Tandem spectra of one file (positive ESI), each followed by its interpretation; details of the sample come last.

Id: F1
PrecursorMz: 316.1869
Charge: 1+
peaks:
- [69.0697, 6, "C5H9+"]
- [70.0651, 100, "C4H8N+"]
- [86.0963, 8, "C5H12N+"]
- [87.0437, 5, "C4H7O2+"]
- [139.1116, 7, "C9H15O+"]
- [157.0971, 14, "C7H13N2O2+"]
- [185.0922, 12, "C8H13N2O3+"]
- [203.1269, 16, "C10H19O4+"]
- [229.1540, 12, "C11H21N2O3+ loss of C3H5NO2"]
- [316.1867, 11, "precursor"]
-> Tentatively Ser-Pro-Ile, CCC(C)C(NC(=O)C1CCCN1C(=O)C(N)CO)C(=O)O or a related isomer (C14H25N3O5, [M+H]+). Retention 208 s.
Chance of each structure for C14H25N3O5 [M+H]+: Ser-Pro-Ile, CCC(C)C(NC(=O)C1CCCN1C(=O)C(N)CO)C(=O)O, p=0.12; Ser-Pro-Leu, CC(C)CC(NC(=O)C1CCCN1C(=O)C(N)CO)C(=O)O, p=0.05; something else, p=0.83

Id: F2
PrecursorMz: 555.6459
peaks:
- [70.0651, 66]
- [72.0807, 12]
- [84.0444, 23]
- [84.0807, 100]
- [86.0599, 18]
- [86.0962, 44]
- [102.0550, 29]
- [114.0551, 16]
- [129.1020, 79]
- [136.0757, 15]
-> Small ions: 136.0757 C8H10NO+, 129.1020 C6H13N2O+, 114.0551 C5H8NO2+, 102.0550 C4H8NO2+, 86.0962 C5H12N+, 86.0599 C4H8NO+, 84.0807 C5H10N+, 84.0444 C4H6NO+, 72.0807 C4H10N+, 70.0651 C4H8N+. Retention 213 s.

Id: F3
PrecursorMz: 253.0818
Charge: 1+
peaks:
- [78.0339, 3]
- [85.0283, 10, "C4H5O2+"]
- [96.0443, 100, "C5H6NO+"]
- [123.0553, 28, "C6H7N2O+"]
- [124.0393, 99, "C6H6NO2+"]
- [161.0709, 12, "C9H9N2O+ loss of C2H4O4"]
- [189.0652, 8, "C10H9N2O2+ loss of CH2O2 + H2O"]
- [207.0762, 37, "C10H11N2O3+ loss of CH2O2"]
- [235.0710, 42, "C11H11N2O4+ loss of H2O"]
- [253.0813, 24, "precursor"]
-> Likely 2-(pyridine-2-carbonylamino)pentanedioic acid, O=C(O)CCC(NC(=O)c1ccccn1)C(=O)O (C11H12N2O5, [M+H]+). Retention 214 s.
Chance of each structure for C11H12N2O5 [M+H]+: 2-(pyridine-2-carbonylamino)pentanedioic acid, O=C(O)CCC(NC(=O)c1ccccn1)C(=O)O, p=0.74; something else, p=0.26

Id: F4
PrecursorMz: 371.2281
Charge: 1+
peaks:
- [70.0651, 100, "C4H8N+"]
- [86.0964, 7, "C5H12N+"]
- [141.1021, 23, "C7H13N2O+"]
- [144.0654, 6, "C6H10NO3+"]
- [161.0921, 7, "C6H13N2O3+"]
- [169.0969, 27, "C8H13N2O2+"]
- [203.1384, 6, "C9H19N2O3+"]
- [240.1344, 13, "C11H18N3O3+"]
- [258.1443, 9, "C11H20N3O4+"]
- [371.2280, 19, "precursor"]
-> Likely formula C17H30N4O5 ([M+H]+, ion C17H31N4O5+). Class: Polypeptides. Retention 215 s.
Chance of each structure for C17H30N4O5 [M+H]+: COC(=O)C(C)NC(=O)C(NC(=O)C1CCCN1C(=O)C(C)N)C(C)C (in silico), p=0.13; something else, p=0.87

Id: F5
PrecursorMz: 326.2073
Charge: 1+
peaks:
- [70.0651, 100, "C4H8N+"]
- [98.0601, 5, "C5H8NO+"]
- [99.0378, 2]
- [106.9910, 2]
- [126.0546, 4]
- [128.9430, 1]
- [195.1119, 2]
- [229.1334, 3]
- [229.1545, 30, "C11H21N2O3+ loss of C5H7NO"]
- [326.2065, 38, "precursor"]
-> Tentatively Pro-Pro-Ile, CCC(C)C(NC(=O)C1CCCN1C(=O)C1CCCN1)C(=O)O or a related isomer (C16H27N3O4, [M+H]+). Retention 218 s.
Chance of each structure for C16H27N3O4 [M+H]+: Pro-Pro-Ile, CCC(C)C(NC(=O)C1CCCN1C(=O)C1CCCN1)C(=O)O, p=0.10; Pro-Pro-Leu, CC(C)CC(NC(=O)C1CCCN1C(=O)C1CCCN1)C(=O)O, p=0.08; something else, p=0.82

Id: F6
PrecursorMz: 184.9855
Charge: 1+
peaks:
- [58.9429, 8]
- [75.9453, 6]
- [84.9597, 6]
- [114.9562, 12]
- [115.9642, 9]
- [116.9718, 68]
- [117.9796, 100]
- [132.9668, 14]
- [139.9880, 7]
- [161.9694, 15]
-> Likely inorganic or metal-containing ion. Retention 219 s.

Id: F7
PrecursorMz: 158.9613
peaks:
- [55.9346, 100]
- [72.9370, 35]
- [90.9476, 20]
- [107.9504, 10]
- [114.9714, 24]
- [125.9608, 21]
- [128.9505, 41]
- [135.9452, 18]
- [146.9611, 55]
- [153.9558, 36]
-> Likely inorganic or metal-containing ion. Retention 222 s.

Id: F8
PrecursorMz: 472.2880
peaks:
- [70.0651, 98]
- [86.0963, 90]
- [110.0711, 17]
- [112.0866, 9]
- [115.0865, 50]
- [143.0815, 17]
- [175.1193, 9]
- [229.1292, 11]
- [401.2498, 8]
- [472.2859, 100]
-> Small ions: 143.0815 C6H11N2O2+, 115.0865 C5H11N2O+, 112.0866 C5H10N3+, 110.0711 C5H8N3+, 86.0963 C5H12N+, 70.0651 C4H8N+. Retention 222 s.

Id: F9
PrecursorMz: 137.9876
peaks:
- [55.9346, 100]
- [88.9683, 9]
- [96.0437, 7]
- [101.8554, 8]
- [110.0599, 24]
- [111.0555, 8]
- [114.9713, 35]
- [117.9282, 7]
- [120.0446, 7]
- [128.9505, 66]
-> Likely inorganic or metal-containing ion. Retention 223 s.

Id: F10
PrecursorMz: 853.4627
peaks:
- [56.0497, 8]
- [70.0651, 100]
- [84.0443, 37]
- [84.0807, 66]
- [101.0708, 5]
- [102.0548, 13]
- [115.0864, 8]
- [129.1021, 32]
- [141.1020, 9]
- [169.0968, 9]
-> Small ions: 169.0968 C8H13N2O2+, 141.1020 C7H13N2O+, 129.1021 C6H13N2O+, 115.0864 C5H11N2O+, 102.0548 C4H8NO2+, 101.0708 C4H9N2O+, 84.0807 C5H10N+, 84.0443 C4H6NO+, 70.0651 C4H8N+, 56.0497 C3H6N+. Retention 224 s.

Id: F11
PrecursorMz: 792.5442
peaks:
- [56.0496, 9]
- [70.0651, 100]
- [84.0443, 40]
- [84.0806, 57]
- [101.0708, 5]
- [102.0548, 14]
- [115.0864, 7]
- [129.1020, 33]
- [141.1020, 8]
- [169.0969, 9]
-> Small ions: 169.0969 C8H13N2O2+, 141.1020 C7H13N2O+, 129.1020 C6H13N2O+, 115.0864 C5H11N2O+, 102.0548 C4H8NO2+, 101.0708 C4H9N2O+, 84.0806 C5H10N+, 84.0443 C4H6NO+, 70.0651 C4H8N+, 56.0496 C3H6N+. Retention 224 s.

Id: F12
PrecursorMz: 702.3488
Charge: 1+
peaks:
- [70.0651, 100, "C4H8N+"]
- [72.0807, 31, "C4H10N+"]
- [84.0443, 9, "C4H6NO+"]
- [84.0806, 90, "C5H10N+"]
- [86.0963, 11, "C5H12N+"]
- [129.1021, 66, "C6H13N2O+"]
- [141.1019, 29, "C7H13N2O+"]
- [169.0967, 41, "C8H13N2O2+"]
- [401.2017, 29]
- [702.3480, 33, "precursor"]
-> Likely formula C30H51N7O10S ([M+H]+, ion C30H52N7O10S+). Retention 224 s.

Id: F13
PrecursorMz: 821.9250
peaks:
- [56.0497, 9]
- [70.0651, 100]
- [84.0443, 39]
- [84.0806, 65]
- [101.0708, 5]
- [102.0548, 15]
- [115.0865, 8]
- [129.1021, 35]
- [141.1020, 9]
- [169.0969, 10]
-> Small ions: 169.0969 C8H13N2O2+, 141.1020 C7H13N2O+, 129.1021 C6H13N2O+, 115.0865 C5H11N2O+, 102.0548 C4H8NO2+, 101.0708 C4H9N2O+, 84.0806 C5H10N+, 84.0443 C4H6NO+, 70.0651 C4H8N+, 56.0497 C3H6N+. Retention 225 s.

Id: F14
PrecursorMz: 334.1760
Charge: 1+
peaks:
- [70.0651, 100, "C4H8N+"]
- [86.0962, 1]
- [120.0806, 4]
- [141.1021, 16, "C7H13N2O+"]
- [166.0863, 3]
- [169.0970, 15, "C8H13N2O2+"]
- [180.0670, 1]
- [191.9196, 1]
- [263.1386, 24, "C14H19N2O3+ loss of C3H5NO"]
- [334.1749, 9, "precursor"]
-> [M+H]+ of C17H23N3O4; probably Ala-Pro-Phe, CC(N)C(=O)N1CCCC1C(=O)NC(Cc1ccccc1)C(=O)O or a near isomer. Retention 226 s.
Chance of each structure for C17H23N3O4 [M+H]+: Ala-Pro-Phe, CC(N)C(=O)N1CCCC1C(=O)NC(Cc1ccccc1)C(=O)O, p=0.75; something else, p=0.25

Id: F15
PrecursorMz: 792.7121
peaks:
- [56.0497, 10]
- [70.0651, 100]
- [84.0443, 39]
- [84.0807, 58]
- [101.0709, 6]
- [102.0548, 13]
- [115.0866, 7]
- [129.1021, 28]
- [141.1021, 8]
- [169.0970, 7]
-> Small ions: 169.0970 C8H13N2O2+, 141.1021 C7H13N2O+, 129.1021 C6H13N2O+, 115.0866 C5H11N2O+, 102.0548 C4H8NO2+, 101.0709 C4H9N2O+, 84.0807 C5H10N+, 84.0443 C4H6NO+, 70.0651 C4H8N+, 56.0497 C3H6N+. Retention 226 s.

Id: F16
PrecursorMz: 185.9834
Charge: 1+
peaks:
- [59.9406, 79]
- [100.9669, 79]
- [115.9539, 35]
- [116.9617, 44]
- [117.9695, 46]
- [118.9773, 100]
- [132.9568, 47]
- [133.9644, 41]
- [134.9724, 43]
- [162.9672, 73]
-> Likely inorganic or metal-containing ion. Retention 229 s.

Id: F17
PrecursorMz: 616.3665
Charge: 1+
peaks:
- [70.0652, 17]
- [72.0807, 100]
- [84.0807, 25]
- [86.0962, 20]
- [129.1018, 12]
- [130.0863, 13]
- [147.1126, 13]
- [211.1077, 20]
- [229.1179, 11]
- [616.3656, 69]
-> Small ions: 147.1126 C6H15N2O2+, 130.0863 C6H12NO2+, 129.1018 C6H13N2O+, 86.0962 C5H12N+, 84.0807 C5H10N+, 72.0807 C4H10N+, 70.0652 C4H8N+. Formula candidates: C30H51N5NaO7+ (97% of fragment height). Retention 230 s.

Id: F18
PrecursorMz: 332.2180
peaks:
- [72.0807, 100, "C4H10N+"]
- [74.0599, 51, "C3H8NO+"]
- [121.1011, 29, "C9H13+"]
- [132.1018, 26, "C6H14NO2+"]
- [139.1116, 35, "C9H15O+"]
- [173.1286, 33, "C8H17N2O2+"]
- [201.1232, 60, "C9H17N2O3+"]
- [203.1273, 49, "C10H19O4+"]
- [233.1482, 34]
- [259.1897, 70, "C14H27O4+ loss of CH3N3O"]
-> Likely formula C15H29N3O5 ([M+H]+, ion C15H30N3O5+). A better scan would help confirm this. Retention 230 s.
Chance of each structure for C15H29N3O5 [M+H]+: Leu-Thr-Val, CC(C)CC(N)C(=O)NC(C(=O)NC(C(=O)O)C(C)C)C(C)O, p=0.05; Val-Thr-Leu, CC(C)CC(NC(=O)C(NC(=O)C(N)C(C)C)C(C)O)C(=O)O, p=0.05; something else, p=0.90

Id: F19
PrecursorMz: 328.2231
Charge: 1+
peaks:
- [70.0651, 100, "C4H8N+"]
- [72.0807, 6, "C4H10N+"]
- [86.0963, 9, "C5H12N+"]
- [169.1337, 8, "C9H17N2O+"]
- [183.1492, 6, "C10H19N2O+"]
- [197.1288, 5, "C10H17N2O2+"]
- [211.1438, 10, "C11H19N2O2+"]
- [215.1387, 31, "C10H19N2O3+"]
- [229.1539, 7, "C11H21N2O3+ loss of C5H9NO"]
- [328.2225, 15, "precursor"]
-> Tentatively CCC(C)C(NC(=O)C1CCCN1C(=O)C(N)C(C)C)C(=O)O or a related isomer (C16H29N3O4, [M+H]+). Retention 231 s.
Chance of each structure for C16H29N3O4 [M+H]+: Ile-Pro-Val, CCC(C)C(N)C(=O)N1CCCC1C(=O)NC(C(=O)O)C(C)C, p=0.28; Leu-Pro-Val, CC(C)CC(N)C(=O)N1CCCC1C(=O)NC(C(=O)O)C(C)C, p=0.10; CCC(C)C(NC(=O)C1CCCN1C(=O)C(N)C(C)C)C(=O)O, p=0.03; something else, p=0.59

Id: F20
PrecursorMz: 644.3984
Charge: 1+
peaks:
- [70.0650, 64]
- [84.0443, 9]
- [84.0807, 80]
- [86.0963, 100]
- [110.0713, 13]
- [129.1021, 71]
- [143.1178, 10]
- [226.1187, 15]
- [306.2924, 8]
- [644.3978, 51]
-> Small ions: 143.1178 C7H15N2O+, 129.1021 C6H13N2O+, 110.0713 C5H8N3+, 86.0963 C5H12N+, 84.0807 C5H10N+, 84.0443 C4H6NO+, 70.0650 C4H8N+. Formula candidates: C32H55N5NaO7+ (100% of fragment height). Retention 231 s.

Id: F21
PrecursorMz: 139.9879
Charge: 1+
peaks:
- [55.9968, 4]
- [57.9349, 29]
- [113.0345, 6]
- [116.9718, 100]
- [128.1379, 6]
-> Likely inorganic or metal-containing ion. Retention 233 s.

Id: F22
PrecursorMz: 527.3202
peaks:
- [70.0651, 100, "C4H8N+"]
- [86.0964, 29, "C5H12N+"]
- [120.0808, 20, "C8H10N+"]
- [183.1488, 28, "C10H19N2O+"]
- [197.1027, 9]
- [211.1450, 19]
- [248.0450, 6]
- [311.1723, 6]
- [333.6521, 7]
- [407.2018, 6]
-> Tentatively CC(C)CC(NC(=O)CNC(=O)C(CC(C)C)NC(=O)C1CCCN1)C(=O)NCC(=O)NC(C)C(=O)O or a related isomer (C24H42N6O7, [M+H]+). Retention 235 s.

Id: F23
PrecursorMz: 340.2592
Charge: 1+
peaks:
- [69.0699, 19, "C5H9+"]
- [96.0806, 58, "C6H10N+"]
- [113.1071, 30, "C6H13N2+"]
- [114.0912, 64, "C6H12NO+"]
- [120.0807, 17, "C8H10N+"]
- [166.0861, 21, "C9H12NO2+"]
- [209.1644, 52, "C12H21N2O+"]
- [227.1747, 22, "C12H23N2O2+"]
- [322.2480, 71, "C18H32N3O2+ loss of H2O"]
- [340.2585, 100, "precursor"]
-> Likely O=C1CCCCCNC(=O)CCCCCNC(=O)CCCCCN1 (C18H33N3O3, [M+H]+). Class: Lactams. Retention 235 s.
Chance of each structure for C18H33N3O3 [M+H]+: O=C1CCCCCNC(=O)CCCCCNC(=O)CCCCCN1, p=0.75; something else, p=0.25

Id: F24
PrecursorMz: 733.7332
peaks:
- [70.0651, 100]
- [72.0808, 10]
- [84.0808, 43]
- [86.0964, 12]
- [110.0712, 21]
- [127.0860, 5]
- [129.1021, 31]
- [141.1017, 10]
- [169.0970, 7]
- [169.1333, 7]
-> Small ions: 169.1333 C9H17N2O+, 169.0970 C8H13N2O2+, 141.1017 C7H13N2O+, 129.1021 C6H13N2O+, 110.0712 C5H8N3+, 86.0964 C5H12N+, 84.0808 C5H10N+, 72.0808 C4H10N+, 70.0651 C4H8N+. Retention 236 s.

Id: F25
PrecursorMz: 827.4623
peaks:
- [70.0651, 100, "C4H8N+"]
- [72.0810, 14, "C4H10N+"]
- [84.0441, 17, "C4H6NO+"]
- [84.0805, 32, "C5H10N+"]
- [86.0965, 12, "C5H12N+"]
- [129.1026, 12, "C6H13N2O+"]
- [141.1018, 15, "C7H13N2O+"]
- [169.0974, 10, "C8H13N2O2+"]
- [226.1186, 9, "C10H16N3O3+"]
- [354.1790, 8, "C16H20N9O+"]
-> Best ion formula, uncertain: C36H63N10O12+. Retention 236 s.

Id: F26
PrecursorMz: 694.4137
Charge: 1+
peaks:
- [70.0651, 100, "C4H8N+"]
- [72.0807, 16, "C4H10N+"]
- [86.0963, 17, "C5H12N+"]
- [98.0601, 16, "C5H8NO+"]
- [126.0547, 13, "C6H8NO2+"]
- [169.1333, 11, "C9H17N2O+"]
- [183.1492, 12, "C10H19N2O+"]
- [498.2918, 26, "C23H40N5O7+"]
- [595.3431, 11, "C28H47N6O8+ loss of C5H9NO"]
- [694.4140, 31, "precursor"]
-> Best ion formula, uncertain: C33H56N7O9+. Retention 238 s.

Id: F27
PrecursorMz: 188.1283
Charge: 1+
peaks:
- [55.0545, 27, "C4H7+"]
- [79.0542, 17, "C6H7+"]
- [83.0853, 28, "C6H11+"]
- [97.1011, 38, "C7H13+ loss of C2H5NO3"]
- [107.0854, 38, "C8H11+ loss of CH7NO3"]
- [125.0960, 51, "C8H13O+ loss of CH5NO2"]
- [135.0804, 26, "C9H11O+ loss of 2 H2O + NH3"]
- [142.1224, 21, "C8H16NO+ loss of CH2O2"]
- [153.0911, 19, "C9H13O2+ loss of H2O + NH3"]
- [170.1174, 100, "C9H16NO2+ loss of H2O"]
-> [M+H]+ of C9H17NO3; best candidate, uncertain: 9-amino-9-oxononanoic acid, NC(=O)CCCCCCCC(=O)O. Retention 240 s.
Chance of each structure for C9H17NO3 [M+H]+: 9-amino-9-oxononanoic acid, NC(=O)CCCCCCCC(=O)O, p=0.51; 8-amino-7-oxononanoic acid, CC(N)C(=O)CCCCCC(=O)O, p=0.07; 8-amino-2-methyl-8-oxooctanoic acid, CC(CCCCCC(N)=O)C(=O)O, p=0.05; something else, p=0.37

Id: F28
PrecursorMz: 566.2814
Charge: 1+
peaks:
- [70.0653, 11, "C4H8N+"]
- [72.0807, 30, "C4H10N+"]
- [86.0966, 13, "C5H12N+"]
- [136.0756, 100, "C8H10NO+"]
- [193.0967, 6, "C10H13N2O2+"]
- [221.0928, 6]
- [247.1292, 7, "C10H19N2O5+"]
- [320.1605, 9, "C16H22N3O4+"]
- [410.1921, 6, "C19H28N3O7+"]
- [435.1860, 14, "C20H27N4O7+"]
-> Tentatively CC(C)CC(NC(=O)CNC(=O)C(N)Cc1ccc(O)cc1)C(=O)NC(CC(=O)O)C(=O)NC(C(=O)O)C(C)C or a related isomer (C26H39N5O9, [M+H]+). Retention 242 s.

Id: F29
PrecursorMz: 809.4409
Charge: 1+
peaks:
- [70.0651, 100, "C4H8N+"]
- [84.0443, 17, "C4H6NO+"]
- [84.0806, 26, "C5H10N+"]
- [86.0962, 17, "C5H12N+"]
- [98.0600, 16, "C5H8NO+"]
- [120.0808, 8, "C8H10N+"]
- [126.0547, 12, "C6H8NO2+"]
- [129.1021, 9, "C6H13N2O+"]
- [183.1492, 9, "C10H19N2O+"]
- [595.3439, 38]
-> Best ion formula, uncertain: C40H62N6NaO10+. This ion alone may not settle the call. Retention 243 s.

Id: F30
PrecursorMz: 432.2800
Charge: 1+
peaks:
- [70.0653, 8]
- [87.0441, 5, "C4H7O2+"]
- [89.0596, 100, "C4H9O2+"]
- [133.0858, 71, "C6H13O3+"]
- [177.1116, 24, "C8H17O4+"]
- [221.1380, 6, "C10H21O5+"]
- [239.1480, 4]
- [327.2006, 4, "C14H31O8+"]
- [371.2274, 4]
- [415.2513, 32]
-> Likely Nonaethylene glycol, OCCOCCOCCOCCOCCOCCOCCOCCOCCO (C18H38O10, [M+NH4]+). Retention 243 s.
Chance of each structure for C18H38O10 [M+NH4]+: Nonaethylene glycol, OCCOCCOCCOCCOCCOCCOCCOCCOCCO, p=0.88; something else, p=0.12

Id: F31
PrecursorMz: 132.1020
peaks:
- [69.0698, 3]
- [72.0443, 17, "C3H6NO+ loss of C3H8O"]
- [86.0963, 100, "C5H12N+ loss of CH2O2"]
- [88.0042, 3]
- [89.0015, 2]
- [90.0549, 4]
- [97.0094, 4]
- [98.0071, 3]
- [132.1019, 3, "precursor"]
-> Tentatively Leucine, CC(C)CC(N)C(=O)O or a related isomer (C6H13NO2, [M+H]+). Retention 244 s.
Chance of each structure for C6H13NO2 [M+H]+: Leucine, CC(C)CC(N)C(=O)O, p=0.68; Isoleucine, CCC(C)C(N)C(=O)O, p=0.04; something else, p=0.28

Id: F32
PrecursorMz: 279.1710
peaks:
- [57.0701, 6, "C4H9+"]
- [86.0963, 59, "C5H12N+"]
- [92.0491, 12, "C6H6N+"]
- [108.0443, 10, "C6H6NO+"]
- [120.0808, 79, "C8H10N+"]
- [124.0868, 17]
- [149.0233, 100, "C8H5O3+"]
- [156.0111, 12]
- [204.0434, 25]
- [279.1695, 8, "precursor"]
-> Tentatively H-Ile-Phe, CCC(C)C(N)C(=O)NC(Cc1ccccc1)C(=O)O or a related isomer (C15H22N2O3, [M+H]+). Class: Carboxylic acids and derivatives. Retention 245 s.
Chance of each structure for C15H22N2O3 [M+H]+: H-Leu-Phe-OH, CC(C)CC(N)C(=O)NC(Cc1ccccc1)C(=O)O, p=0.12; H-Phe-Leu-OH, CC(C)CC(NC(=O)C(N)Cc1ccccc1)C(=O)O, p=0.06; H-Ile-Phe, CCC(C)C(N)C(=O)NC(Cc1ccccc1)C(=O)O, p=0.05; Phenylalanylisoleucine, CCC(C)C(NC(=O)C(N)Cc1ccccc1)C(=O)O, p=0.03; something else, p=0.74

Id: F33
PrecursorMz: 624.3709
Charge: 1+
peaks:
- [70.0651, 100, "C4H8N+"]
- [86.0964, 22, "C5H12N+"]
- [120.0807, 5, "C8H10N+"]
- [127.0864, 20, "C6H11N2O+"]
- [130.0496, 8, "C5H8NO3+"]
- [147.0760, 9, "C5H11N2O3+"]
- [155.0813, 26, "C7H11N2O2+"]
- [183.1491, 16, "C10H19N2O+"]
- [260.1599, 6, "C11H22N3O4+"]
- [624.3702, 33, "precursor"]
-> Likely formula C29H49N7O8 ([M+H]+, ion C29H50N7O8+). Retention 246 s.

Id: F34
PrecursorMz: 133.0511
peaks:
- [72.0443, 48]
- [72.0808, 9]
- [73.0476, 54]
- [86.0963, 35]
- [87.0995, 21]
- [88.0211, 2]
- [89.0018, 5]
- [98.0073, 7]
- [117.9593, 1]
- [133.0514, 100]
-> Small ions: 72.0808 C4H10N+, 72.0443 C3H6NO+. Retention 246 s.

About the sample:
Organism or sample type: Mus musculus
Mass spectrometer: Q Exactive
This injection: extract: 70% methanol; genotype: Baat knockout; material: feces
Study: BAAT knockout mouse metabolome
Repository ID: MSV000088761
